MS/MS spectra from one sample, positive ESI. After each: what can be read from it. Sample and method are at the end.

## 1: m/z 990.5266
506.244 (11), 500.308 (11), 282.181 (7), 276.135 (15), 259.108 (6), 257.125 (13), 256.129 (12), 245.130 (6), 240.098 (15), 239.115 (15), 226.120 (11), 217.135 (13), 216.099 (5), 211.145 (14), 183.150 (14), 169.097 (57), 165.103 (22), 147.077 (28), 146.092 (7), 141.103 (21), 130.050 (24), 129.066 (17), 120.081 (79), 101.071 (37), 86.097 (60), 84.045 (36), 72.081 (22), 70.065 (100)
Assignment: Low-mass fragments fit 169.097 C8H13N2O2+, 165.103 C9H13N2O+, 147.077 C5H11N2O3+, 146.092 C5H12N3O2+, 141.103 C7H13N2O+, 130.050 C5H8NO3+, 129.066 C5H9N2O2+, 120.081 C8H10N+, 101.071 C4H9N2O+, 86.097 C5H12N+, 84.045 C4H6NO+, 72.081 C4H10N+, 70.065 C4H8N+. Commonly read as 120.081 (phenylalanine immonium), 86.097 (leucine or isoleucine immonium), 84.045 (glutamate or glutamine fragment), though other structures fit. Retention time: 195 s.

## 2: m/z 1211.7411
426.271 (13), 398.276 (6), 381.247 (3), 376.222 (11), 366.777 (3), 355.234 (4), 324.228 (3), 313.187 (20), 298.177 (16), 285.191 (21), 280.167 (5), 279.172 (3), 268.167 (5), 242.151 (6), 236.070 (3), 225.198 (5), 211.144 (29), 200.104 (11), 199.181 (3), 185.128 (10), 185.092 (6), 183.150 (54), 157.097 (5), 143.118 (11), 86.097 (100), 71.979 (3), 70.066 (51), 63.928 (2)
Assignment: Low-mass fragments fit 143.118 C7H15N2O+, 86.097 C5H12N+, 70.066 C4H8N+. Commonly read as 86.097 (leucine or isoleucine immonium), 70.066 (proline immonium), though other structures fit. Retention time: 266 s.

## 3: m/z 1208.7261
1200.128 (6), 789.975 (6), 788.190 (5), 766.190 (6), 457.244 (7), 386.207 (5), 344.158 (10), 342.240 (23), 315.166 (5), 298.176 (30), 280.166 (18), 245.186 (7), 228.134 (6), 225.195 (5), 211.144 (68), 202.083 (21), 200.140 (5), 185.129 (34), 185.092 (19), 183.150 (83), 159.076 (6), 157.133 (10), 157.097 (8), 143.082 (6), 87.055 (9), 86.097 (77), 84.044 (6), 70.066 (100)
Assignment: Low-mass fragments fit 157.133 C8H17N2O+, 157.097 C7H13N2O2+, 143.082 C6H11N2O2+, 87.055 C3H7N2O+, 86.097 C5H12N+, 84.044 C4H6NO+, 70.066 C4H8N+. Commonly read as 86.097 (leucine or isoleucine immonium), 70.066 (proline immonium), though other structures fit. Retention time: 233 s.

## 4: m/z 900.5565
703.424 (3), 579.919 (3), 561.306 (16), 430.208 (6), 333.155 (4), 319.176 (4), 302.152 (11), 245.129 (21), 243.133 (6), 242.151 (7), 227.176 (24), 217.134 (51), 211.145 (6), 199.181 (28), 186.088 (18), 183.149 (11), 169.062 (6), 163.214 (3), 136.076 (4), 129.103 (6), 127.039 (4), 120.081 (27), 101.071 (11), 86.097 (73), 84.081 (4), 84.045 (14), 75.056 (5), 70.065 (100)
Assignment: Low-mass fragments fit 129.103 C6H13N2O+, 120.081 C8H10N+, 101.071 C4H9N2O+, 86.097 C5H12N+, 84.045 C4H6NO+, 75.056 C2H7N2O+, 70.065 C4H8N+. Commonly read as 120.081 (phenylalanine immonium), 86.097 (leucine or isoleucine immonium), 70.065 (proline immonium), though other structures fit. Retention time: 247 s.

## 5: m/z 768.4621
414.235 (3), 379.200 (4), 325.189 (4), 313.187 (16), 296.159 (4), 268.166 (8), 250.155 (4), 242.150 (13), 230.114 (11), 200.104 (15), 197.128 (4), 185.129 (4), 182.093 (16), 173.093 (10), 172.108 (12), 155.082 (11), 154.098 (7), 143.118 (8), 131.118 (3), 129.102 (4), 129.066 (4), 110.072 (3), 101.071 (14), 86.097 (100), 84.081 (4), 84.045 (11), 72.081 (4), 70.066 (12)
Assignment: Low-mass fragments fit 173.093 C7H13N2O3+, 172.108 C7H14N3O2+, 155.082 C7H11N2O2+, 154.098 C7H12N3O+, 143.118 C7H15N2O+, 101.071 C4H9N2O+, 86.097 C5H12N+, 84.045 C4H6NO+, 70.066 C4H8N+. Commonly read as 86.097 (leucine or isoleucine immonium), though other structures fit. Retention time: 263 s.

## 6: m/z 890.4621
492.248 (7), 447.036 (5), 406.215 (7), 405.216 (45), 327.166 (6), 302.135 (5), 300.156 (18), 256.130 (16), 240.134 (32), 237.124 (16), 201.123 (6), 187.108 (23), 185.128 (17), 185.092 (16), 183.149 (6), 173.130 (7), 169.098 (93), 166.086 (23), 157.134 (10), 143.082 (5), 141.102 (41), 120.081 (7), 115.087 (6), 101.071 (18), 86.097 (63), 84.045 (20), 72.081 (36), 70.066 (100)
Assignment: Best ion formula, uncertain: C41H64N9O13+. Estimated probability 0.53. Retention time: 191 s.
Peaks: m/z 70.066 C4H8N+; m/z 72.081 C4H10N+; m/z 84.045 C4H6NO+; m/z 86.097 C5H12N+; m/z 101.071 C4H9N2O+; m/z 115.087 C5H11N2O+; m/z 120.081 C8H10N+; m/z 141.102 C7H13N2O+; m/z 143.082 C6H11N2O2+; m/z 157.134 C8H17N2O+; m/z 166.086 C9H12NO2+; m/z 169.098 C8H13N2O2+; m/z 173.130 C8H17N2O2+; m/z 183.149 C10H19N2O+; m/z 185.092 C8H13N2O3+; m/z 185.128 C9H17N2O2+; m/z 187.108 C8H15N2O3+; m/z 201.123 C9H17N2O3+; m/z 237.124 C12H17N2O3+; m/z 240.134 C11H18N3O3+; m/z 300.156 C13H22N3O5+; m/z 302.135 C12H20N3O6+; m/z 405.216 C21H25N8O+; m/z 406.215 C12H32N5O10+

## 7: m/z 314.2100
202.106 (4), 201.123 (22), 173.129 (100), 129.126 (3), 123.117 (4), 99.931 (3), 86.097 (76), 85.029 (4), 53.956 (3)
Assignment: Low-mass fragments fit 86.097 C5H12N+. Commonly read as 86.097 (leucine or isoleucine immonium), though other structures fit. Retention time: 255 s.

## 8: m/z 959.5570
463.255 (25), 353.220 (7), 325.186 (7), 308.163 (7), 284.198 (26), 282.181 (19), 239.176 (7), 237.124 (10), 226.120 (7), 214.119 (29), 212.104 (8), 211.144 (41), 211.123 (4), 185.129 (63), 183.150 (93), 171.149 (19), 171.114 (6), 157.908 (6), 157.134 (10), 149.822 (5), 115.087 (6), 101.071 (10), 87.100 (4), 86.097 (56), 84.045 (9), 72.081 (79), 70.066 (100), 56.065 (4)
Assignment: Low-mass fragments fit 171.149 C9H19N2O+, 171.114 C8H15N2O2+, 157.134 C8H17N2O+, 115.087 C5H11N2O+, 101.071 C4H9N2O+, 86.097 C5H12N+, 84.045 C4H6NO+, 72.081 C4H10N+, 70.066 C4H8N+. Commonly read as 86.097 (leucine or isoleucine immonium), 70.066 (proline immonium), though other structures fit. Retention time: 204 s.

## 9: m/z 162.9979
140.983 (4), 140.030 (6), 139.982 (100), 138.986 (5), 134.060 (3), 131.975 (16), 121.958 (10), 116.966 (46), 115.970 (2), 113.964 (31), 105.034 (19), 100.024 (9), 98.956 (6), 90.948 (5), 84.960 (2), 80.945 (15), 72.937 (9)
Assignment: Reads as inorganic or metal-containing ion. Estimated probability 0.80. Retention time: 331 s.

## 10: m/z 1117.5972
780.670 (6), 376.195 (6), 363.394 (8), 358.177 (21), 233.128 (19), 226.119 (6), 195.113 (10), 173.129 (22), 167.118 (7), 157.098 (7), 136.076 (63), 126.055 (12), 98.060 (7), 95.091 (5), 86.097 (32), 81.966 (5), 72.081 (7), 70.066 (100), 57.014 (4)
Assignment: Low-mass fragments fit 173.129 C8H17N2O2+, 167.118 C9H15N2O+, 157.098 C7H13N2O2+, 136.076 C8H10NO+, 126.055 C6H8NO2+, 98.060 C5H8NO+, 86.097 C5H12N+, 72.081 C4H10N+, 70.066 C4H8N+. Commonly read as 136.076 (tyrosine immonium), 86.097 (leucine or isoleucine immonium), 70.066 (proline immonium), though other structures fit. Retention time: 238 s.

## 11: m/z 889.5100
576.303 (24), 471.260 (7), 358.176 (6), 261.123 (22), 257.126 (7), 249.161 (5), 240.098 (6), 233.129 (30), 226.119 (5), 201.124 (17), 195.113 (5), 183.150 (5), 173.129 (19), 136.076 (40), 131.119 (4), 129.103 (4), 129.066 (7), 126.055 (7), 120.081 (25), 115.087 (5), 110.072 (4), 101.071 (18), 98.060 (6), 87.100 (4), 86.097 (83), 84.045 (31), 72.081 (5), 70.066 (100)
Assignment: Low-mass fragments fit 173.129 C8H17N2O2+, 136.076 C8H10NO+, 129.066 C5H9N2O2+, 126.055 C6H8NO2+, 120.081 C8H10N+, 115.087 C5H11N2O+, 101.071 C4H9N2O+, 98.060 C5H8NO+, 86.097 C5H12N+, 84.045 C4H6NO+, 70.066 C4H8N+. Commonly read as 136.076 (tyrosine immonium), 120.081 (phenylalanine immonium), 86.097 (leucine or isoleucine immonium), though other structures fit. Retention time: 218 s.

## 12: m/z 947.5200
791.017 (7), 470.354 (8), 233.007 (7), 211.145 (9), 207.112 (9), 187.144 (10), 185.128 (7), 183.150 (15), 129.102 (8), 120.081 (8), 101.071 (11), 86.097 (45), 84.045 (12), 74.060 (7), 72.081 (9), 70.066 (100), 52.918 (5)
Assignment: Low-mass fragments fit 129.102 C6H13N2O+, 120.081 C8H10N+, 101.071 C4H9N2O+, 86.097 C5H12N+, 84.045 C4H6NO+, 74.060 C3H8NO+, 72.081 C4H10N+, 70.066 C4H8N+. Commonly read as 86.097 (leucine or isoleucine immonium), 70.066 (proline immonium), though other structures fit. Retention time: 204 s.

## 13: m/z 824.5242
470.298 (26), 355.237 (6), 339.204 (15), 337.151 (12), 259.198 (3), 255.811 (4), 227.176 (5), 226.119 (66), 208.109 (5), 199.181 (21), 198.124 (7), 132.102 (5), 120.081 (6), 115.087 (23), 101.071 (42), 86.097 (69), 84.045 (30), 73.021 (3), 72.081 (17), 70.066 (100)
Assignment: Likely formula C39H69N9O10 ([M+H]+, ion C39H70N9O10+). Estimated probability 0.78. Retention time: 207 s.
Peaks: m/z 70.066 C4H8N+; m/z 72.081 C4H10N+; m/z 84.045 C4H6NO+; m/z 86.097 C5H12N+; m/z 101.071 C4H9N2O+; m/z 115.087 C5H11N2O+; m/z 120.081 C8H10N+; m/z 132.102 C6H14NO2+; m/z 198.124 C9H16N3O2+; m/z 199.181 C11H23N2O+; m/z 208.109 C10H14N3O2+; m/z 226.119 C10H16N3O3+; m/z 227.176 C12H23N2O2+; m/z 355.237 C18H27N8+

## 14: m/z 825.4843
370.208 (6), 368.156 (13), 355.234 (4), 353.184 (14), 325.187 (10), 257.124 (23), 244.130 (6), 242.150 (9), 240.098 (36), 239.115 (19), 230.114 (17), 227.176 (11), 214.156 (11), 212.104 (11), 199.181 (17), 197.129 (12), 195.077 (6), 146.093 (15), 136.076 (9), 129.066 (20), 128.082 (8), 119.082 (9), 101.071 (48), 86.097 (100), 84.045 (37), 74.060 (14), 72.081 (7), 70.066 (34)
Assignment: Low-mass fragments fit 146.093 C5H12N3O2+, 136.076 C8H10NO+, 129.066 C5H9N2O2+, 128.082 C5H10N3O+, 119.082 C4H11N2O2+, 101.071 C4H9N2O+, 86.097 C5H12N+, 84.045 C4H6NO+, 74.060 C3H8NO+, 72.081 C4H10N+, 70.066 C4H8N+. Commonly read as 86.097 (leucine or isoleucine immonium), 84.045 (glutamate or glutamine fragment), 70.066 (proline immonium), though other structures fit. Retention time: 227 s.

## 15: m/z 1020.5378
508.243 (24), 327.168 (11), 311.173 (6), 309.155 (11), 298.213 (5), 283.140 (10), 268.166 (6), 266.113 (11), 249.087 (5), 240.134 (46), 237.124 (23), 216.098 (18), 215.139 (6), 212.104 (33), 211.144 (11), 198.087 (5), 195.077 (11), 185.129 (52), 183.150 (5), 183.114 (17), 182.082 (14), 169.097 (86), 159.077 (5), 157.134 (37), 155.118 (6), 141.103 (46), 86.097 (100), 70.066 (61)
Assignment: Low-mass fragments fit 169.097 C8H13N2O2+, 159.077 C6H11N2O3+, 157.134 C8H17N2O+, 155.118 C8H15N2O+, 141.103 C7H13N2O+, 86.097 C5H12N+, 70.066 C4H8N+. Commonly read as 86.097 (leucine or isoleucine immonium), 70.066 (proline immonium), though other structures fit. Retention time: 184 s.

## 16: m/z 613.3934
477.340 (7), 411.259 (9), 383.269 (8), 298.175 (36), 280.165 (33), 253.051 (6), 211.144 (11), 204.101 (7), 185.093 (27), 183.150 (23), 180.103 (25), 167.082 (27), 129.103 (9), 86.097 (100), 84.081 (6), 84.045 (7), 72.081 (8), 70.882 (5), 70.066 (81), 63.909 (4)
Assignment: Low-mass fragments fit 167.082 C8H11N2O2+, 129.103 C6H13N2O+, 86.097 C5H12N+, 84.081 C5H10N+, 84.045 C4H6NO+, 72.081 C4H10N+, 70.066 C4H8N+. Commonly read as 86.097 (leucine or isoleucine immonium), 70.066 (proline immonium), though other structures fit. Retention time: 255 s.

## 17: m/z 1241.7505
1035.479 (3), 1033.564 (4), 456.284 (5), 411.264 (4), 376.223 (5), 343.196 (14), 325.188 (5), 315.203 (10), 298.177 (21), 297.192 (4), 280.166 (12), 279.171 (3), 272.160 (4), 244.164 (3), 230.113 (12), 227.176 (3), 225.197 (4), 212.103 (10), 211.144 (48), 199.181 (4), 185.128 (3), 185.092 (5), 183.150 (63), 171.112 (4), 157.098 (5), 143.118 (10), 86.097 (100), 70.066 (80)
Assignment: Low-mass fragments fit 157.098 C7H13N2O2+, 143.118 C7H15N2O+, 86.097 C5H12N+, 70.066 C4H8N+. Commonly read as 86.097 (leucine or isoleucine immonium), 70.066 (proline immonium), though other structures fit. Retention time: 265 s.

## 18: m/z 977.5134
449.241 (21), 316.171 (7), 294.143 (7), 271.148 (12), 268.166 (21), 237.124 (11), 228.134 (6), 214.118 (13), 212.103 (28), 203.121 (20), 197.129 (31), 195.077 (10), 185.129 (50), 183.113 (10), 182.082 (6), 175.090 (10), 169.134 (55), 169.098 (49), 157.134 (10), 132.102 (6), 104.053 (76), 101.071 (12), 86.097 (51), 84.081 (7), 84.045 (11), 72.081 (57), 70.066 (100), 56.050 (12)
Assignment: Low-mass fragments fit 169.134 C9H17N2O+, 169.098 C8H13N2O2+, 157.134 C8H17N2O+, 132.102 C6H14NO2+, 101.071 C4H9N2O+, 86.097 C5H12N+, 84.081 C5H10N+, 84.045 C4H6NO+, 72.081 C4H10N+, 70.066 C4H8N+, 56.050 C3H6N+. Commonly read as 86.097 (leucine or isoleucine immonium), 70.066 (proline immonium), though other structures fit. Retention time: 196 s.

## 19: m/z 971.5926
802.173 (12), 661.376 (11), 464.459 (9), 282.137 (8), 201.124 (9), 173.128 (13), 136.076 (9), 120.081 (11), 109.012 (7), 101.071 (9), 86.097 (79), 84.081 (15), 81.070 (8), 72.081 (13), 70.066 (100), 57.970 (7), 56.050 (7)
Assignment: Best ion formula, uncertain: C48H79N10O11+. This ion alone may not settle the call. Estimated probability 0.87. Retention time: 245 s.
Peaks: m/z 56.050 C3H6N+; m/z 70.066 C4H8N+; m/z 72.081 C4H10N+; m/z 81.070 C6H9+; m/z 84.081 C5H10N+; m/z 86.097 C5H12N+; m/z 101.071 C4H9N2O+; m/z 120.081 C8H10N+; m/z 136.076 C8H10NO+; m/z 173.128 C8H17N2O2+; m/z 201.124 C9H17N2O3+; m/z 464.459 C29H58N3O+

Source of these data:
Organism or sample type: Mus musculus
Acquired on: Q Exactive
Preparation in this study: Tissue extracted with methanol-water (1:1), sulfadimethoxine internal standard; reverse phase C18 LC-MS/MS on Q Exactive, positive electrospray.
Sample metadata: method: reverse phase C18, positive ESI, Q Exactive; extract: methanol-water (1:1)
Dataset: ABX 3D Mouse Plates 1-16
